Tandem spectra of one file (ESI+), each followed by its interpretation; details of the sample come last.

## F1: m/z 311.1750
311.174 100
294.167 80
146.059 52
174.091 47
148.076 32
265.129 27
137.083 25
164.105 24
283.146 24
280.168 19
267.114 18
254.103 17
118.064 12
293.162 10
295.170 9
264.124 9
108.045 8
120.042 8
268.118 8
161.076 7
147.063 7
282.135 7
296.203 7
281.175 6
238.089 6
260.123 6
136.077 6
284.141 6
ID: Ion formula probably C19H23N2O2+. Elutes at 5.3 min.
Peak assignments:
311.174 precursor
293.162 C19H21N2O+ (H2O lost)
267.114 C16H15N2O2+ (C3H8 lost)
174.091 C11H12NO+ (C8H11NO lost)
164.105 C10H14NO+ (C9H9NO lost)
148.076 C9H10NO+ (C10H13NO lost)
146.059 C9H8NO+ (C10H15NO lost)
136.077 C8H10NO+ (C11H13NO lost)
118.064 C8H8N+ (C11H15NO2 lost)
108.045 C6H6NO+

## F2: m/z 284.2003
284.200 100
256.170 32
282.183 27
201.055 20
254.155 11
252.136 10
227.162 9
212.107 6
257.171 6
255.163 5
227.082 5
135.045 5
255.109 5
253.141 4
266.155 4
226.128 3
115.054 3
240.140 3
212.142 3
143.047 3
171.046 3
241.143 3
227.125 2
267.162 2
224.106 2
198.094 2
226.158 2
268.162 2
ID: Ion formula probably C19H26NO+. Elutes at 5.3 min.

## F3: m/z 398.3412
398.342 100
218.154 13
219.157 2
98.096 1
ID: C27H44NO+; most likely C27H43NO as [M+H]+. No structure assigned. Elutes at 5.3 min.
Chance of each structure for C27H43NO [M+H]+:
Solanidine, CC1CCC2C(C)C3C(CC4C5CC=C6CC(O)CCC6(C)C5CCC43C)N2C1 (0.17)
C=C(C)C(=O)N(C)CCCc1ccc(C2CCC(CCCCCCC)CC2)cc1 (0.04)
none of these (0.79)
Peak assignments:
398.342 precursor
218.154 C14H20NO+ (C13H24 lost)
98.096 C6H12N+

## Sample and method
Source given for the study: food metagenome
Instrument: maXis
Study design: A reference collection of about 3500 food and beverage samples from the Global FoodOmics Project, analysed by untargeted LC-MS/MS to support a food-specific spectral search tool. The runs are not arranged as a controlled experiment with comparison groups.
Sample: material: food and beverage; method: C18 RP-UHPLC, Bruker maXis Impact Q-TOF, positive mode LC-MS/MS; extract: ethanol
Data set: Global Foodomics dataset 3500
Tags: food
